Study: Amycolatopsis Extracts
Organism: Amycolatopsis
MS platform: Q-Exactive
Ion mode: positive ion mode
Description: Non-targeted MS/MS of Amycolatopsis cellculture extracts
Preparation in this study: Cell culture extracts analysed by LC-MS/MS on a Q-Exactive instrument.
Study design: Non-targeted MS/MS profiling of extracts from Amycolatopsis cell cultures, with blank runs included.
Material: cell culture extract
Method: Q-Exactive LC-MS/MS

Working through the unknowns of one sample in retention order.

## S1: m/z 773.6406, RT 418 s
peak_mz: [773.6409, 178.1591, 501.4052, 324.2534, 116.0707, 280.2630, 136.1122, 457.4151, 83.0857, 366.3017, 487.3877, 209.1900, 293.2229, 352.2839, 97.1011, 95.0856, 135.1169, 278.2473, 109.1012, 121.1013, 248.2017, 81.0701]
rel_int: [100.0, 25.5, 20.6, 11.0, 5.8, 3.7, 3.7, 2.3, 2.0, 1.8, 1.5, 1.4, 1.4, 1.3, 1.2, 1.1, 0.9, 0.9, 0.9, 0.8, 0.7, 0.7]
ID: Low-mass fragments fit 136.1122 C9H14N+, 116.0707 C5H10NO2+, 83.0857 C6H11+. No confident formula. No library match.

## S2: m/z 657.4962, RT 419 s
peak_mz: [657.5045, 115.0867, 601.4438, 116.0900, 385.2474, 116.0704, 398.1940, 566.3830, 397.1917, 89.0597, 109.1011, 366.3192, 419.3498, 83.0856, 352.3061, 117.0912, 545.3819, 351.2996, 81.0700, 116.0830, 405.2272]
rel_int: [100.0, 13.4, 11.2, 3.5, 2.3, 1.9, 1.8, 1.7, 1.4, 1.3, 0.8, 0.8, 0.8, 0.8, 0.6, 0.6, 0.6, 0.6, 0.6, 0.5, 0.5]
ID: Low-mass fragments fit 116.0704 C5H10NO2+, 115.0867 C5H11N2O+, 109.1011 C8H13+, 89.0597 C4H9O2+, 83.0856 C6H11+. No confident formula. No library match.

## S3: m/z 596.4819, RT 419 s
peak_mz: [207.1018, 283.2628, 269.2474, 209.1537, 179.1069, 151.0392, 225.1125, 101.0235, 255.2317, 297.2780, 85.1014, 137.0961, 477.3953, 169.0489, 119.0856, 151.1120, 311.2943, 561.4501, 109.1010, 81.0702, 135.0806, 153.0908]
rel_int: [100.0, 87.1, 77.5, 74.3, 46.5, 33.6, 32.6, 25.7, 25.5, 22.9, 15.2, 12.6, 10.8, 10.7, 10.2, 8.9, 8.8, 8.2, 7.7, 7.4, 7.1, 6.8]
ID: Low-mass fragments fit 119.0856 C9H11+, 109.1010 C8H13+, 101.0235 C4H5O3+, 85.1014 C6H13+, 81.0702 C6H9+. No confident formula. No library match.

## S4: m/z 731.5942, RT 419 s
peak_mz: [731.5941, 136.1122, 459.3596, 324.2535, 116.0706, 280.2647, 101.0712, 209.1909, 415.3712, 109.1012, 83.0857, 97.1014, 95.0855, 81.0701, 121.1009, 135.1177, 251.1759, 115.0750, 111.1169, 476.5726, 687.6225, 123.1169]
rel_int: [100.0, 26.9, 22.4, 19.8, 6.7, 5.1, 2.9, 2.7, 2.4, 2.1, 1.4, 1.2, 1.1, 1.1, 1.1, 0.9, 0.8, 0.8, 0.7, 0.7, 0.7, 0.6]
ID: Low-mass fragments fit 136.1122 C9H14N+, 116.0706 C5H10NO2+, 109.1012 C8H13+, 101.0712 C4H9N2O+, 83.0857 C6H11+. Formula candidates: C44H79N2O6+, score 0.24. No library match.

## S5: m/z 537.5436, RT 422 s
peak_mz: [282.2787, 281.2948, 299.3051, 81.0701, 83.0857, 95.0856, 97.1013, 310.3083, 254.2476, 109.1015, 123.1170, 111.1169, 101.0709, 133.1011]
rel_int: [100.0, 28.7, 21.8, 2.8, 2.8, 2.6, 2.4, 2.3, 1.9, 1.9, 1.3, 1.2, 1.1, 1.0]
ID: Formula candidates: C33H69N4O+, score 0.17. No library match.

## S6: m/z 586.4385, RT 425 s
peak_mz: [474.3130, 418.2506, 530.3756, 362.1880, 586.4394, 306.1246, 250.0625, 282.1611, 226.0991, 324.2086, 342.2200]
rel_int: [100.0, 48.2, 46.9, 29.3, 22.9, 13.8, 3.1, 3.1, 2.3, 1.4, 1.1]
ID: C36H61NO3P+; most likely C36H60NO3P as [M+H]+. No structure assigned. Class: Benzene and substituted derivatives. Estimated probability 0.82.
Annotated peaks: 586.4394 C36H61NO3P+ precursor; 530.3756 C32H53NO3P+ (C4H8 lost); 474.3130 C28H45NO3P+; 418.2506 C24H37NO3P+; 362.1880 C20H29NO3P+; 306.1246 C16H21NO3P+
Chance of each structure for C36H60NO3P [M+H]+: CCCCN(CCCC)P(=O)(Oc1ccc(C(C)(C)C)cc1C(C)(C)C)Oc1ccc(C(C)(C)C)cc1C(C)(C)C (in silico) 11%; CC(C)(C)c1cc(C(C)(C)C)c(OP(N)(=O)Oc2c(C(C)(C)C)cc(C(C)(C)C)cc2C(C)(C)C)c(C(C)(C)C)c1 (in silico) 3%; none of these 86%

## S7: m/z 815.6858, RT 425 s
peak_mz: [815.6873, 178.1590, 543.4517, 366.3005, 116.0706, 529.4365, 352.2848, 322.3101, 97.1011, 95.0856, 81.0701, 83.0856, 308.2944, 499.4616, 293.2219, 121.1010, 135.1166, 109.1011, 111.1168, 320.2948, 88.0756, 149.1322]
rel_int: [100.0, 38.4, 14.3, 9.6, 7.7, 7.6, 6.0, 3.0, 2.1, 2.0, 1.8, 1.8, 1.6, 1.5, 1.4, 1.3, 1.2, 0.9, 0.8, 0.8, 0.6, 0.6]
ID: Low-mass fragments fit 116.0706 C5H10NO2+, 97.1011 C7H13+, 95.0856 C7H11+. No confident formula. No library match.

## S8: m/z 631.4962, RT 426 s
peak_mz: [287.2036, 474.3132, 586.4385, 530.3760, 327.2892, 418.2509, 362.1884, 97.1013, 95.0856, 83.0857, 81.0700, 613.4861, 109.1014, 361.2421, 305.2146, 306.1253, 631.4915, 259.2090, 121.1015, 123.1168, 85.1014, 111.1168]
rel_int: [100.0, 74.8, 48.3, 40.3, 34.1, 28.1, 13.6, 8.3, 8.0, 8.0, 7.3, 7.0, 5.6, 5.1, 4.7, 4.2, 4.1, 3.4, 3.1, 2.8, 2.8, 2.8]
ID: Precursor loses C2H7N to 586.4385. Low-mass fragments fit 109.1014 C8H13+, 97.1013 C7H13+, 95.0856 C7H11+, 83.0857 C6H11+, 81.0700 C6H9+. No confident formula. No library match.

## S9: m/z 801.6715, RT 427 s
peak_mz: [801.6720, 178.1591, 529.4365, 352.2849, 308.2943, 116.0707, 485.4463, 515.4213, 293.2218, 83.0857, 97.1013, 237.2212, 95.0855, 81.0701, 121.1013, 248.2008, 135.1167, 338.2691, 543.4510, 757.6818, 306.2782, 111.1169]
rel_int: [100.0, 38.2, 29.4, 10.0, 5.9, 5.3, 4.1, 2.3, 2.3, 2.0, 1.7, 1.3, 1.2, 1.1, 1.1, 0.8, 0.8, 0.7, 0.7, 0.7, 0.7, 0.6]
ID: Low-mass fragments fit 116.0707 C5H10NO2+, 83.0857 C6H11+. No confident formula. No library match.

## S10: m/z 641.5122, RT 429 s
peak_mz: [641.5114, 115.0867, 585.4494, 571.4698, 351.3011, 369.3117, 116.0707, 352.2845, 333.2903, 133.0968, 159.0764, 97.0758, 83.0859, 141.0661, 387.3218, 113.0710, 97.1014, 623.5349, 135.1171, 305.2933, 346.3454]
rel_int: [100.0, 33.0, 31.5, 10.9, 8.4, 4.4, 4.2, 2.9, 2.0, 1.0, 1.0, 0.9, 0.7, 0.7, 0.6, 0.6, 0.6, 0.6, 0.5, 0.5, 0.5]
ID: C39H70NaO5+; most likely C39H70O5 as [M+Na]+. No structure assigned. This ion alone may not settle the call. Estimated probability 0.85.
Annotated peaks: 641.5114 C39H70NaO5+ precursor; 585.4494 C35H62NaO5+ (C4H8 lost); 369.3117 C24H42NaO+

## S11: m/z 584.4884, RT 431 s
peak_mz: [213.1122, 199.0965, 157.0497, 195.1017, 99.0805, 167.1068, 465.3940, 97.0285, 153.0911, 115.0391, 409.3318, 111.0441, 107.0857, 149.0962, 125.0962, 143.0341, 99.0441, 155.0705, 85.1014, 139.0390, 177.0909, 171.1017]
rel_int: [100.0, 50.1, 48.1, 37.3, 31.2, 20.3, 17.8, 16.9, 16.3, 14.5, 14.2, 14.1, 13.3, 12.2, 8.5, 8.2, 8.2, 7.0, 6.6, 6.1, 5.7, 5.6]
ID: C34H66NO6+; most likely C34H62O6 as [M+NH4]+. No structure assigned. Estimated probability 0.82.
Annotated peaks: 465.3940 C29H53O4+; 409.3318 C25H45O4+; 213.1122 C11H17O4+; 199.0965 C10H15O4+; 195.1017 C11H15O3+; 177.0909 C11H13O2+; 171.1017 C9H15O3+; 167.1068 C10H15O2+; 157.0497 C7H9O4+; 155.0705 C8H11O3+; 153.0911 C9H13O2+; 149.0962 C10H13O+; 143.0341 C6H7O4+; 139.0390 C7H7O3+; 125.0962 C8H13O+; 115.0391 C5H7O3+; 111.0441 C6H7O2+; 107.0857 C8H11+; 99.0805 C6H11O+; 99.0441 C5H7O2+; 97.0285 C5H5O2+; 85.1014 C6H13+

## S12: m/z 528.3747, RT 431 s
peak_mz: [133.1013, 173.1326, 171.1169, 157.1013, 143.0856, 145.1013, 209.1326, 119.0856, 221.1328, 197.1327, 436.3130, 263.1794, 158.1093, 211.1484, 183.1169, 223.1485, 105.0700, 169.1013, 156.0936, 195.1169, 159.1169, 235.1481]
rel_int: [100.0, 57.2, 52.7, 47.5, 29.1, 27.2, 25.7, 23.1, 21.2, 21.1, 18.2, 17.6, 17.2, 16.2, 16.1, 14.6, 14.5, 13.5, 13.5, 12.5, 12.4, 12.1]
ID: Formula candidates: C25H54NO10+, score 0.54. The first would be C25H50O10 as [M+NH4]+. If C25H54NO10+: fragment formulas: 263.1794 C20H23+, 235.1481 C18H19+, 223.1485 C17H19+, 221.1328 C17H17+, 211.1484 C16H19+, 209.1326 C16H17+, 197.1327 C15H17+, 195.1169 C15H15+, 183.1169 C14H15+, 173.1326 C13H17+, 171.1169 C13H15+, 169.1013 C13H13+, 159.1169 C12H15+, 157.1013 C12H13+, 145.1013 C11H13+, 143.0856 C11H11+, 133.1013 C10H13+, 119.0856 C9H11+, 105.0700 C8H9+. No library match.

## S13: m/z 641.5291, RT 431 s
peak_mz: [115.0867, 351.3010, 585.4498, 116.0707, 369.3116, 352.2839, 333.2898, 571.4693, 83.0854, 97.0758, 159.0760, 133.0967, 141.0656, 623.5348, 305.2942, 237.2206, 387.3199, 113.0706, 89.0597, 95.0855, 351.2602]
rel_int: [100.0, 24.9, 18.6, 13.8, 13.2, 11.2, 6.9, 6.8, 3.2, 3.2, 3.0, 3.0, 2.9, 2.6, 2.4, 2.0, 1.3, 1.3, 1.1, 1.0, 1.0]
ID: Low-mass fragments fit 116.0707 C5H10NO2+, 115.0867 C5H11N2O+. No confident formula. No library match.

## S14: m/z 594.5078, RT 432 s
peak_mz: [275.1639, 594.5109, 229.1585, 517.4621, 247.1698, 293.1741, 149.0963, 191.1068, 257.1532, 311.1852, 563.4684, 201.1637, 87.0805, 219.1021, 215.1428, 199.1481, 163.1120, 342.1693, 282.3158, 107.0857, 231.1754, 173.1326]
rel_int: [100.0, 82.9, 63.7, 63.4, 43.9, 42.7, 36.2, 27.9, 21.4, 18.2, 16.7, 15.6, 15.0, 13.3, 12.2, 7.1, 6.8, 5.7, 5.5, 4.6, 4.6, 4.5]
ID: C36H68NO5+; most likely C36H64O5 as [M+NH4]+. No structure assigned. Estimated probability 0.81.
Annotated peaks: 594.5109 C36H68NO5+ precursor; 563.4684 C35H63O5+ (CH5N lost); 517.4621 C34H61O3+ (C2H7NO2 lost); 311.1852 C17H27O5+; 293.1741 C17H25O4+; 282.3158 C19H40N+; 275.1639 C17H23O3+; 257.1532 C17H21O2+; 247.1698 C16H23O2+; 231.1754 C16H23O+; 229.1585 C16H21O+; 219.1021 C13H15O3+; 215.1428 C15H19O+; 201.1637 C15H21+; 199.1481 C15H19+; 191.1068 C12H15O2+; 173.1326 C13H17+; 163.1120 C11H15O+; 149.0963 C10H13O+; 107.0857 C8H11+; 87.0805 C5H11O+

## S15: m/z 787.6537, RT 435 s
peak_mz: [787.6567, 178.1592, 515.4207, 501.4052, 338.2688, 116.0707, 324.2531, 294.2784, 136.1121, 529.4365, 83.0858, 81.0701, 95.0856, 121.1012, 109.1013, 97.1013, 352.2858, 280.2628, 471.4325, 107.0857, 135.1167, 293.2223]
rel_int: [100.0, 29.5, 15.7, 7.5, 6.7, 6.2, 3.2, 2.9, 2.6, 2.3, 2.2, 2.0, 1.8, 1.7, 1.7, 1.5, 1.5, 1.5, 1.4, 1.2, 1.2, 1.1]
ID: Low-mass fragments fit 136.1121 C9H14N+, 121.1012 C9H13+, 116.0707 C5H10NO2+, 109.1013 C8H13+, 97.1013 C7H13+, 95.0856 C7H11+, 83.0858 C6H11+, 81.0701 C6H9+. No confident formula. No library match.

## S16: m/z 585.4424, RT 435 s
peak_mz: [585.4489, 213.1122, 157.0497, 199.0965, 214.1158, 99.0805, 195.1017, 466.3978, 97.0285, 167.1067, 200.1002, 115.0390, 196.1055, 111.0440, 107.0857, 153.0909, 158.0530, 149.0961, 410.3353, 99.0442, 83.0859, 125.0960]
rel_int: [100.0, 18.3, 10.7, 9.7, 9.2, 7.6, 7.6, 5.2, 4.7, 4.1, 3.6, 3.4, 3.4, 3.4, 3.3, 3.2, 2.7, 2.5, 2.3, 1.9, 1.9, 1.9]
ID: Low-mass fragments fit 115.0390 C5H7O3+, 107.0857 C8H11+, 83.0859 C6H11+. No confident formula. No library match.

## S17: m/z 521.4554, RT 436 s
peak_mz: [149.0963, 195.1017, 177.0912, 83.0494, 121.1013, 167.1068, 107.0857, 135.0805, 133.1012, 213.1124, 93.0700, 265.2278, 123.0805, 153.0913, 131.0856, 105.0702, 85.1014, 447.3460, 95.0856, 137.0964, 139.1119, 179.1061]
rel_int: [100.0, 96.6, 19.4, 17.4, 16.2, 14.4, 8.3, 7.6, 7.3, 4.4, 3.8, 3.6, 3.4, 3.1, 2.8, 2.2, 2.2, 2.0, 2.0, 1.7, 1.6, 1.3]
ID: Ion formula probably C33H61O4+. Estimated probability 0.65.
Annotated peaks: 213.1124 C11H17O4+; 195.1017 C11H15O3+; 177.0912 C11H13O2+; 167.1068 C10H15O2+; 149.0963 C10H13O+; 135.0805 C9H11O+; 133.1012 C10H13+; 121.1013 C9H13+; 107.0857 C8H11+; 83.0494 C5H7O+

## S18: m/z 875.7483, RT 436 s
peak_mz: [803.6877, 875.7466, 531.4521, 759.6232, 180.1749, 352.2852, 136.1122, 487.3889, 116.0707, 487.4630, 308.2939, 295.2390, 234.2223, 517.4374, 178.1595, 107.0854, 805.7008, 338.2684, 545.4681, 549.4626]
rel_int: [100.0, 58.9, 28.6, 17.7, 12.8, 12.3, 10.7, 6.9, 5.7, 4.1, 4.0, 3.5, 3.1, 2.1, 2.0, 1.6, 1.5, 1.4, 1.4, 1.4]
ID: Low-mass fragments fit 136.1122 C9H14N+, 116.0707 C5H10NO2+. No confident formula. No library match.

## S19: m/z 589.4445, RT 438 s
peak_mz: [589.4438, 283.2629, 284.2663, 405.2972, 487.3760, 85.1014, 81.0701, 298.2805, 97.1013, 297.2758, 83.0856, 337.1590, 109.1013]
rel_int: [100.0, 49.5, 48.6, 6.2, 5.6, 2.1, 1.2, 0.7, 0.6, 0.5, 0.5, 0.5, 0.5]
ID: C34H62NaO6+; most likely C34H62O6 as [M+Na]+. No structure assigned. This ion alone may not settle the call. Estimated probability 0.77.
Annotated peaks: 589.4438 C34H62NaO6+ precursor; 405.2972 C23H42NaO4+; 283.2629 C18H35O2+; 85.1014 C6H13+

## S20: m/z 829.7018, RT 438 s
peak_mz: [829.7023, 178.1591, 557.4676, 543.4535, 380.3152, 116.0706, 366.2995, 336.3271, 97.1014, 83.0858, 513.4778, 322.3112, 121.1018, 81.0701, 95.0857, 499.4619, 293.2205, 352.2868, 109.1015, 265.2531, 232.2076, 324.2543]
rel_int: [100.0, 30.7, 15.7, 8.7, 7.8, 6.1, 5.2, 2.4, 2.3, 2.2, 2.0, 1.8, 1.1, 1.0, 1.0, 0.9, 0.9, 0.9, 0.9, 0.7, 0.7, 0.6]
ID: Low-mass fragments fit 116.0706 C5H10NO2+, 97.1014 C7H13+, 83.0858 C6H11+. No confident formula. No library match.

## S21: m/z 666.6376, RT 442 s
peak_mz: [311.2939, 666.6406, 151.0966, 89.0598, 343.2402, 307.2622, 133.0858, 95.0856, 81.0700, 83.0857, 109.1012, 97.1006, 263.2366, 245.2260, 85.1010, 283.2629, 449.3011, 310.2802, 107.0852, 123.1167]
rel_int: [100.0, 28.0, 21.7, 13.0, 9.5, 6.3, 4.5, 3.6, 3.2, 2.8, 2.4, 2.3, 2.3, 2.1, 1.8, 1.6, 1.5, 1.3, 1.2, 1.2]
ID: Ion formula probably C42H84NO4+.
Annotated peaks: 666.6406 C42H84NO4+ precursor; 311.2939 C20H39O2+; 307.2622 C20H35O2+; 151.0966 C6H15O4+

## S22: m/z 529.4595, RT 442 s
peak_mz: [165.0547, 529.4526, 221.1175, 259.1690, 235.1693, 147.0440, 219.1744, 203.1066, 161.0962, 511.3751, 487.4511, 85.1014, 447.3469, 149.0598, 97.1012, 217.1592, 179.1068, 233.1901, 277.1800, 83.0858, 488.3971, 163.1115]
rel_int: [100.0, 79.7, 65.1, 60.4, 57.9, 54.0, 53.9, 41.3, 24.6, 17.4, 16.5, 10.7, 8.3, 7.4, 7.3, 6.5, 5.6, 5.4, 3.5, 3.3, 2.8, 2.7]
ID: Precursor loses C2H2O to 487.4511. Low-mass fragments fit 97.1012 C7H13+, 85.1014 C6H13+. No confident formula. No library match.
